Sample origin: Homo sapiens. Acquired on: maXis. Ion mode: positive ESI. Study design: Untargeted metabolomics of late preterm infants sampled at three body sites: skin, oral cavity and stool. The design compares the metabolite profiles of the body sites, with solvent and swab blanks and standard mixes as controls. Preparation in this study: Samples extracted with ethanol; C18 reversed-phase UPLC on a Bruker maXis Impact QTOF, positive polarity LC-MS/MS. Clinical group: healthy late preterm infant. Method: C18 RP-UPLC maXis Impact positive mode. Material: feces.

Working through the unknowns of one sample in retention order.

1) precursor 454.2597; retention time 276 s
dominant (>60%): 253.1933 [C19H25+], 279.2092 [C21H27+]
major (25-60%): 297.2192 [C21H29O+], 159.1154 [C12H15+], 451.2635, 186.0585 [C8H12NO2S+], 280.2127
minor (5-25%): 254.1971, 223.1473 [C17H19+], 171.1165 [C13H15+], 147.1154 [C11H15+], 211.1469 [C16H19+], 121.1008 [C9H13+], 145.1003 [C11H13+]
-> C24H40NO5S+; most likely C24H39NO5S as [M+H]+. No structure assigned. Class: Steroids and steroid derivatives. Estimated probability 0.73.

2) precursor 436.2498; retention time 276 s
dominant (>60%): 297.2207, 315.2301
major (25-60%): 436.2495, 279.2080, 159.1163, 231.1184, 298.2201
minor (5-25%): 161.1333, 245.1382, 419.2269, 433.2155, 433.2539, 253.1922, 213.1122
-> Composition C20H38NO9+; not identified further. This scan alone may not settle the call.

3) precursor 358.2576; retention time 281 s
dominant (>60%): 137.1321 [C10H17+], 358.2577 [C19H36NO5+ precursor], 95.0856 [C7H11+]
major (25-60%): 155.1423 [C10H19O+], 163.0749 [C10H11O2+], 81.0703 [C6H9+], 105.0337 [C7H5O+]
minor (5-25%): 144.0997 [C7H14NO2+], 85.0307, 299.1831 [C16H27O5+ (C3H9N lost)], 138.1355, 145.0478 [C6H9O4+], 96.0902, 121.1004 [C9H13+]
-> C19H36NO5+; most likely C19H35NO5 as [M+H]+. No structure assigned. Estimated probability 0.78.

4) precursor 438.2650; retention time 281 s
dominant (>60%): 281.2249 [C21H29+]
major (25-60%): 435.2694, 435.2367
minor (5-25%): 436.2694, 213.1633 [C16H21+], 282.2273, 199.1476 [C15H19+], 159.1151 [C12H15+], 402.2450 [C24H36NO2S+ (2 H2O lost)], 420.2565 [C24H38NO3S+ (H2O lost)], 145.1009 [C11H13+], 173.1319 [C13H17+], 171.1161 [C13H15+], 157.1016 [C12H13+]
-> C24H40NO4S+; most likely C24H39NO4S as [M+H]+. No structure assigned. Class: Steroids and steroid derivatives. Estimated probability 0.83.

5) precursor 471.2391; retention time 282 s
dominant (>60%): 356.2934, 215.1783 [C16H23+], 407.2220 [C23H35O4S+ (CH2O2 + H2O lost)], 261.1088 [C15H17O4+], 309.2562 [C23H33+]
major (25-60%): 355.2632 [C21H39O2S+], 201.1629 [C15H21+], 339.2673 [C21H39OS+], 161.1317 [C12H17+], 357.2961, 408.2261, 135.1152 [C10H15+], 147.1160 [C11H15+], 233.0759
-> Best ion formula, uncertain: C24H39O7S+. Estimated probability 0.65.

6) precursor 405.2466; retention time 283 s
dominant (>60%): 125.0956 [C8H13O+], 189.1110 [C9H17O4+]
major (25-60%): 245.1378 [C12H21O5+], 217.1423 [C11H21O4+], 227.1263 [C12H19O4+], 97.1009 [C7H13+], 171.1013 [C9H15O3+], 387.2365 [C20H35O7+ (H2O lost)]
minor (5-25%): 107.0859 [C8H11+], 83.0861 [C6H11+], 153.0901 [C9H13O2+], 109.1013 [C8H13+], 369.2244 [C20H33O6+ (2 H2O lost)], 293.2060
-> Best ion formula, uncertain: C20H37O8+.

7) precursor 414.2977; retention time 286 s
dominant (>60%): 149.0594 [C9H9O2+]
minor (5-25%): 339.2675 [C24H35O+ (C2H5NO2 lost)], 133.1009 [C10H13+], 105.0332 [C7H5O+], 414.2982 [C26H40NO3+ precursor], 321.2595 [C24H33+ (C2H7NO3 lost)], 145.1010 [C11H13+], 135.1176 [C10H15+], 119.0860 [C9H11+], 147.1184 [C11H15+], 150.0614, 161.1317 [C12H17+], 113.0589 [C6H9O2+], 209.1182 [C12H17O3+]
-> Best ion formula, uncertain: C26H40NO3+. Estimated probability 0.54.

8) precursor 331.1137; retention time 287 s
dominant (>60%): 149.0591 [C9H9O2+]
major (25-60%): 105.0327
minor (5-25%): 331.1152 [C16H20NaO6+ precursor], 150.0627, 95.0861 [C7H11+]
trace (<5%): 109.1012 [C8H13+], 106.0365, 107.0850, 135.0788, 97.0645, 149.0976, 91.0555
-> C16H20NaO6+; most likely C16H20O6 as [M+Na]+. No structure assigned. Estimated probability 0.81.
Structure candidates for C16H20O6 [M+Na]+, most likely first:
- 2-[2-(2-prop-2-enoyloxyethoxy)ethoxy]ethyl benzoate, C=CC(=O)OCCOCCOCCOC(=O)c1ccccc1, p=9%
- CCOC(=O)CC1(C2(c3ccccc3)OCCO2)OCCO1, p=8%
- not listed, p=83%

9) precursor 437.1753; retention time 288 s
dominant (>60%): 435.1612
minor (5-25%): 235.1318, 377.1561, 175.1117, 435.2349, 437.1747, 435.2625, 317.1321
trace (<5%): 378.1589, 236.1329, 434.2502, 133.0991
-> C20H30NaO9+; most likely C20H30O9 as [M+Na]+. No structure assigned.

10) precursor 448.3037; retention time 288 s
dominant (>60%): 245.1374 [C12H21O5+], 227.1279 [C12H19O4+]
major (25-60%): 189.1114 [C9H17O4+], 125.0952 [C8H13O+], 337.2528 [C24H33O+], 171.1013 [C9H15O3+]
minor (5-25%): 412.2821 [C26H38NO3+ (2 H2O lost)], 319.2410 [C24H31+], 415.2304, 159.1183 [C12H15+], 333.1677 [C19H25O5+], 121.1000 [C9H13+], 107.0850 [C8H11+], 145.0994 [C11H13+]
-> Composition C26H42NO5+; not identified further. Class: Steroids and steroid derivatives. This scan alone may not settle the call. Estimated probability 0.98.

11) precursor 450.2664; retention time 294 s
dominant (>60%): 227.1268 [C12H19O4+]
major (25-60%): 245.1368 [C12H21O5+], 125.0951 [C8H13O+], 189.1107 [C9H17O4+], 415.2307 [C21H35O8+ (H2O + NH3 lost)]
minor (5-25%): 171.1002 [C9H15O3+], 397.2184 [C21H33O7+ (2 H2O + NH3 lost)], 107.0850 [C8H11+], 97.1015 [C7H13+], 228.1287, 246.1400, 447.2371, 153.0928, 416.2328
-> Best ion formula, uncertain: C21H40NO9+.

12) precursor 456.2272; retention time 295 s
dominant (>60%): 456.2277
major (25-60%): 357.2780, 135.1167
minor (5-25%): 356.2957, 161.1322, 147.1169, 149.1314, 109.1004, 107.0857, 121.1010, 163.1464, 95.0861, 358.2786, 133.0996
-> Small ions: 95.0861 C7H11+. No formula scored well. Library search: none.

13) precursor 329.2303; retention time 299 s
dominant (>60%): 149.0588 [C9H9O2+], 211.1320 [C12H19O3+]
major (25-60%): 193.1221, 293.2090 [C18H29O3+ (2 H2O lost)]
minor (5-25%): 125.0963 [C8H13O+], 97.1011 [C7H13+], 95.0493 [C6H7O+], 105.0336 [C7H5O+], 147.1159 [C11H15+], 175.1089, 139.1112 [C9H15O+], 79.0546 [C6H7+], 163.1111 [C11H15O+], 131.0852 [C10H11+]
-> A weak lead: FA 18:2;O3, C18H32O5, [M+H]+. Estimated probability 0.57.

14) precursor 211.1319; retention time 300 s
dominant (>60%): 105.0336 [C7H5O+]
major (25-60%): 149.0603 [C9H9O2+ (C3H10O lost)]
minor (5-25%): 95.0487 [C6H7O+], 83.0484 [C5H7O+], 81.0705 [C6H9+], 91.0546 [C7H7+], 119.0852 [C9H11+ (C3H8O3 lost)], 79.0536 [C6H7+], 105.0699 [C8H9+], 93.0699 [C7H9+], 77.0391 [C6H5+], 81.0340 [C5H5O+], 150.0630, 106.0402
-> C12H19O3+; most likely C12H18O3 as [M+H]+. No structure assigned. Estimated probability 0.84.

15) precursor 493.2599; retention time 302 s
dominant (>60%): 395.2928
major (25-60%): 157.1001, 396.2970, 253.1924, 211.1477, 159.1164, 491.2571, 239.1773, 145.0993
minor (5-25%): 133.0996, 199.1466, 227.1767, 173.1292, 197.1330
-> Tentative formulas, best first: C27H41O6S+ 0.08. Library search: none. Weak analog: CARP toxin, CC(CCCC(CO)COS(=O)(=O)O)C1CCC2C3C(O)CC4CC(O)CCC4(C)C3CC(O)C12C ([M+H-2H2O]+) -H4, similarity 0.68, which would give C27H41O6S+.

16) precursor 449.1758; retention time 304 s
dominant (>60%): 449.1764 [C21H30NaO9+ precursor]
major (25-60%): 333.0928 [C15H18NaO7+]
minor (5-25%): 446.2415, 245.1371, 447.2308, 203.1273 [C10H19O4+], 447.2696, 241.1420, 227.1268, 259.1538
trace (<5%): 334.0945, 189.1125 [C9H17O4+], 139.1128 [C9H15O+], 149.0593 [C9H9O2+]
-> Best ion formula, uncertain: C21H30NaO9+. This scan alone may not settle the call. Estimated probability 0.85.

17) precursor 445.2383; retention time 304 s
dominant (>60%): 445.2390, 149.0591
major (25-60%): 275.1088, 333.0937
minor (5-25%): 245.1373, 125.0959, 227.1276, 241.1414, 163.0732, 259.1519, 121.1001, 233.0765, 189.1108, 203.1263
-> No formula scored well. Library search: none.

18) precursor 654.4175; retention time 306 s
dominant (>60%): 337.1029
major (25-60%): 204.0850 [C8H14NO5+], 338.1057
minor (5-25%): 126.0541 [C6H8NO2+], 138.0536 [C7H8NO2+], 186.0751 [C8H12NO4+], 168.0654 [C8H10NO3+], 144.0645 [C6H10NO3+]
trace (<5%): 397.3093 [C27H41O2+], 339.1077, 205.0869, 651.3693, 651.4269, 165.0911
-> C35H60NO10+; most likely C35H59NO10 as [M+H]+. No structure assigned. Estimated probability 0.97.
Structure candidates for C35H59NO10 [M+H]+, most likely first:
- CC(=O)NC1C(OC2CC3CC(O)CCC3(C)C3CC(O)C4(C)C(C(C)CCCC(C)C(=O)O)CCC4C23)OC(CO)C(O)C1O (in silico), p=7%
- CC(=O)NC1C(OC2CCC3(C)C(C2)CC(O)C2C3CC(O)C3(C)C(C(C)CCCC(C)C(=O)O)CCC23)OC(CO)C(O)C1O (in silico), p=5%
- CC(=O)NC1C(OC2CC3C(C(O)CC4CC(O)CCC43C)C3CCC(C(C)CCCC(C)C(=O)O)C23C)OC(CO)C(O)C1O (in silico), p=5%
- not listed, p=83%

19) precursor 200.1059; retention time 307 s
dominant (>60%): 109.0518
minor (5-25%): 200.1060 [C13H14NO+ precursor], 108.0435 [C6H6NO+ (C7H8 lost)], 107.0722, 106.0645 [C7H8N+ (C6H6O lost)], 110.0549, 185.0822
trace (<5%): 198.0922, 80.0499, 165.0697, 170.0949, 156.0809
-> Tentatively 3-(4-methylanilino)phenol, Cc1ccc(Nc2cccc(O)c2)cc1 or a related isomer (C13H13NO, [M+H]+). Class: Benzene and substituted derivatives. Estimated probability 0.50.

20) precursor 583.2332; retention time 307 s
dominant (>60%): 583.2339 [C26H40NaO13+ precursor], 523.2114 [C24H36NaO11+ (C2H4O2 lost)]
major (25-60%): 463.1924, 201.1280 [C14H17O+], 403.1716 [C20H28NaO7+]
minor (5-25%): 143.0840, 524.2172, 580.3505, 267.1535 [C13H24NaO4+], 581.3569, 581.2781, 343.1502 [C18H24NaO5+], 261.1456, 464.1988
-> Best ion formula, uncertain: C26H40NaO13+. Estimated probability 0.72.

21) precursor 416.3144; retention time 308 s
dominant (>60%): 341.2819 [C24H37O+ (C2H5NO2 lost)], 323.2711 [C24H35+ (C2H7NO3 lost)], 135.1160 [C10H15+]
major (25-60%): 215.1781 [C16H23+], 229.1956 [C17H25+], 161.1324 [C12H17+], 147.1161 [C11H15+], 145.1000 [C11H13+], 133.1005 [C10H13+], 213.1642 [C16H21+], 121.1018 [C9H13+], 201.1626 [C15H21+], 119.0854 [C9H11+], 149.1307 [C11H17+]
-> [M+H-H2O]+ of C26H43NO4; probably Glycolithocholic acid, CC(CCC(=O)NCC(=O)O)C1CCC2C3CCC4CC(O)CCC4(C)C3CCC12C or a near isomer. Class: Steroids and steroid derivatives. Estimated probability 0.81.
Structure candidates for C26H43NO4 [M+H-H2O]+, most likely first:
- Glycolithocholic acid, CC(CCC(=O)NCC(=O)O)C1CCC2C3CCC4CC(O)CCC4(C)C3CCC12C, p=22%
- not listed, p=78%

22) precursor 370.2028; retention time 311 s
dominant (>60%): 119.0847 [C9H11+], 105.0695 [C8H9+], 132.0105 [C4H6NO2S+], 133.1003 [C10H13+], 189.1630 [C14H21+]
major (25-60%): 310.1819 [C17H28NO2S+ (C2H4O2 lost)], 147.1170 [C11H15+], 91.0536 [C7H7+], 122.0264 [C3H8NO2S+]
minor (5-25%): 324.1982 [C18H30NO2S+ (CH2O2 lost)], 93.0689 [C7H9+], 123.1160 [C9H15+], 147.0802 [C10H11O+], 264.1769
-> C19H32NO4S+; most likely C19H31NO4S as [M+H]+. No structure assigned. This scan alone may not settle the call. Estimated probability 0.90.

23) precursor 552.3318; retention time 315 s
dominant (>60%): 516.3098 [C30H46NO4S+ (2 H2O lost)], 395.2937
major (25-60%): 534.3245 [C30H48NO5S+ (H2O lost)], 517.3145, 498.3022 [C30H44NO3S+ (3 H2O lost)], 549.3714, 552.3331 [C30H50NO6S+ precursor]
minor (5-25%): 396.2939 [C23H42NO2S+], 535.3255, 161.1329 [C12H17+], 499.3001, 215.1774 [C16H23+], 255.2085 [C19H27+], 149.1318 [C11H17+]
-> Best ion formula, uncertain: C30H50NO6S+. Estimated probability 0.87.

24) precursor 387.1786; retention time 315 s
dominant (>60%): 105.0699 [C8H9+]
minor (5-25%): 121.0644 [C8H9O+], 133.0996 [C10H13+], 95.0849 [C7H11+], 106.0729, 151.1093, 93.0705 [C7H9+], 179.1428 [C12H19O+], 145.1019 [C11H13+], 119.0859 [C9H11+], 79.0547 [C6H7+], 81.0686 [C6H9+], 159.1146 [C12H15+], 122.0664
-> C22H27O6+; most likely C22H26O6 as [M+H]+. No structure assigned. This scan alone may not settle the call. Estimated probability 0.86.
Structure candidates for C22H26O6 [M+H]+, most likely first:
- Cc1ccc(C2OC3COC(c4ccc(C)cc4)OC3C(C(O)CO)O2)cc1, p=46%
- Cc1ccc(C2OCC(C3OC(c4ccc(C)cc4)OC3C(O)CO)O2)cc1, p=5%
- Cc1ccc(C2OCC(C(O)C(O)C3COC(c4ccc(C)cc4)O3)O2)cc1, p=3%
- not listed, p=46%

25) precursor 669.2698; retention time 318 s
dominant (>60%): 669.2686 [C30H46NaO15+ precursor]
major (25-60%): 609.2482 [C28H42NaO13+ (C2H4O2 lost)], 549.2270
minor (5-25%): 227.1410, 610.2515, 489.2047 [C24H34NaO9+], 169.0994, 337.1029, 429.1855 [C22H30NaO7+], 353.1925, 550.2332, 287.1623, 353.1005, 611.2531
-> Best ion formula, uncertain: C30H46NaO15+. Estimated probability 0.69.

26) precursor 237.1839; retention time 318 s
dominant (>60%): 105.0330 [C7H5O+]
minor (5-25%): 163.0741, 95.0480 [C6H7O+], 91.0545 [C7H7+]
trace (<5%): 119.0870 [C9H11+], 151.1086, 164.0777, 95.0845 [C7H11+], 77.0386 [C6H5+], 161.1327, 197.0092
-> C15H25O2+; most likely C15H24O2 as [M+H]+. No structure assigned. This scan alone may not settle the call. Estimated probability 0.87.

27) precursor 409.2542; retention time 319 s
dominant (>60%): 409.2540 [C23H37O6+ precursor]
minor (5-25%): 105.0694 [C8H9+], 114.0662, 153.0306, 149.0583 [C9H9O2+], 163.1127 [C11H15O+], 407.2338, 133.0997 [C10H13+], 387.1701, 121.0653 [C8H9O+], 295.2311, 183.1021 [C10H15O3+], 145.0992 [C11H13+], 163.0764 [C10H11O2+]
-> Best ion formula, uncertain: C23H37O6+. This scan alone may not settle the call. Estimated probability 0.66.

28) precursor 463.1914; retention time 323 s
dominant (>60%): 463.1909 [C22H32NaO9+ precursor]
minor (5-25%): 126.0219, 347.1076 [C16H20NaO7+], 201.1625, 339.2663, 161.1308, 135.1166 [C10H15+], 243.0860, 147.1165 [C11H15+], 121.1011 [C9H13+], 159.1148, 461.2554
trace (<5%): 145.1011 [C11H13+], 149.1310
-> Best ion formula, uncertain: C22H32NaO9+. This scan alone may not settle the call. Estimated probability 0.76.

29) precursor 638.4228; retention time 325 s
dominant (>60%): 204.0853 [C8H14NO5+], 126.0541 [C6H8NO2+]
major (25-60%): 138.0545 [C7H8NO2+]
minor (5-25%): 186.0745 [C8H12NO4+], 168.0656 [C8H10NO3+], 205.0874, 399.3260 [C27H43O2+], 144.0643 [C6H10NO3+], 635.3724, 321.2008, 84.0441 [C4H6NO+], 400.3247 [C26H42NO2+]
trace (<5%): 397.3074 [C27H41O2+], 127.0575
-> C35H60NO9+; most likely C35H59NO9 as [M+H]+. No structure assigned. Estimated probability 0.83.
Structure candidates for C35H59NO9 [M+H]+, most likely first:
- CC(=O)NC1C(OC2CC3CC(O)CCC3(C)C3CCC4(C)C(C(C)CCCC(C)C(=O)O)CCC4C23)OC(CO)C(O)C1O (in silico), p=9%
- CC(=O)NC1C(OC2CCC3(C)C(C2)CC(O)C2C3CCC3(C)C(C(C)CCCC(C)C(=O)O)CCC23)OC(CO)C(O)C1O (in silico), p=3%
- not listed, p=88%
